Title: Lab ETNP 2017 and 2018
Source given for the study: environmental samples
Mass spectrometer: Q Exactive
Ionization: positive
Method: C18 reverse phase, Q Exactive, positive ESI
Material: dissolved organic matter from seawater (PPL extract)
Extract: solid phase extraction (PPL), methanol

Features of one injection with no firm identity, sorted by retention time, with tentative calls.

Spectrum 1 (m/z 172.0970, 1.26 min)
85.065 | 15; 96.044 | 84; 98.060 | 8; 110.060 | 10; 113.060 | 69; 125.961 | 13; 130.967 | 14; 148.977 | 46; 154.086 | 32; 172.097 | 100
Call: Tentative composition C8H14NO3+.
Peak formulas, by exact mass: 85.065 C5H9O+ (C3H5NO2 lost) | 96.044 C5H6NO+ (C3H8O2 lost) | 98.060 C5H8NO+ (C3H6O2 lost) | 110.060 C6H8NO+ (C2H6O2 lost) | 113.060 C6H9O2+ (C2H5NO lost) | 154.086 C8H12NO2+ (H2O lost) | 172.097 C8H14NO3+ (precursor)

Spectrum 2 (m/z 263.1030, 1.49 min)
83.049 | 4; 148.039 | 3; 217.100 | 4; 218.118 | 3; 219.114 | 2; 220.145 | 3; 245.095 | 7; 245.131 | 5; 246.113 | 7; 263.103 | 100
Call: Ion formula C13H15N2O4+; adduct and structure open. This scan alone may not settle the call.

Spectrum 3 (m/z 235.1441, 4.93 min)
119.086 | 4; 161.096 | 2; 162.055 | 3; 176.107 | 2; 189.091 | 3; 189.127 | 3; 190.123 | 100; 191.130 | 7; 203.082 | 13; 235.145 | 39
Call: Likely formula C13H18N2O2 ([M+H]+, ion C13H19N2O2+).
Peak formulas, by exact mass: 190.123 C12H16NO+ (CH3NO lost) | 235.145 C13H19N2O2+ (precursor)

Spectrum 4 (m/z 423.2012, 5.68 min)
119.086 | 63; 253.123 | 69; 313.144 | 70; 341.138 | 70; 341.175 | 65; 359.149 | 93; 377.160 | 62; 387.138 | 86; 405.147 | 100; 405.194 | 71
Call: Ion formula C22H31O8+; adduct and structure open. This ion alone may not settle the call.
Peak formulas, by exact mass: 119.086 C9H11+ | 313.144 C19H21O4+ | 341.138 C20H21O5+ (C2H10O3 lost) | 341.175 C21H25O4+ (CH6O4 lost) | 359.149 C20H23O6+ (C2H8O2 lost) | 377.160 C20H25O7+ (C2H6O lost)

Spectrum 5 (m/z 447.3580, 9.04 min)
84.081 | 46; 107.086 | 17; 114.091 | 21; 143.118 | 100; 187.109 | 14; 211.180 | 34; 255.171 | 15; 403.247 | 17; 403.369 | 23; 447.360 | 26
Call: Likely formula C27H46N2O3 ([M+H]+, ion C27H47N2O3+).
Peak formulas, by exact mass: 84.081 C5H10N+ | 107.086 C8H11+ | 114.091 C6H12NO+ | 143.118 C7H15N2O+ | 211.180 C12H23N2O+ | 255.171 C13H23N2O3+ | 403.369 C26H47N2O+ (CO2 lost) | 447.360 C27H47N2O3+ (precursor)

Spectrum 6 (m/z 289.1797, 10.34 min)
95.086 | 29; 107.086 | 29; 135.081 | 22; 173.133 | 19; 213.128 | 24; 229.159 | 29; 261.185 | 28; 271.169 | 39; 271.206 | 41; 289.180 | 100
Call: Ion formula C18H25O3+; adduct and structure open.
Candidates for C18H24O3 [M+H]+, with the chance of each: CC(=O)C=CC=C(C)C=CC1=C(C)C(=O)C(O)CC1(C)C 26% | other 74%
Peak formulas, by exact mass: 95.086 C7H11+ | 107.086 C8H11+ | 135.081 C9H11O+ | 173.133 C13H17+ | 213.128 C15H17O+ (C3H8O2 lost) | 229.159 C16H21O+ (C2H4O2 lost) | 261.185 C17H25O2+ (CO lost) | 271.169 C18H23O2+ (H2O lost) | 289.180 C18H25O3+ (precursor)

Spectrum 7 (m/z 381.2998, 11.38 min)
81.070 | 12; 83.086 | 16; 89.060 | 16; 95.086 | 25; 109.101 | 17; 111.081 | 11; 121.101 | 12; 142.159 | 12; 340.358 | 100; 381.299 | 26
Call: Ion formula C23H41O4+; adduct and structure open.
Peak formulas, by exact mass: 81.070 C6H9+ | 83.086 C6H11+ | 95.086 C7H11+ | 109.101 C8H13+ | 111.081 C7H11O+ | 121.101 C9H13+ | 381.299 C23H41O4+ (precursor)

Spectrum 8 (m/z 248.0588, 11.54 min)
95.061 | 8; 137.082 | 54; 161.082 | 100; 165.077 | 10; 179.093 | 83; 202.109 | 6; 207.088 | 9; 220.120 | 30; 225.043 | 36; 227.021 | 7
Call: By mass alone: 161.082 C8H9N4+, 95.061 C5H7N2+.
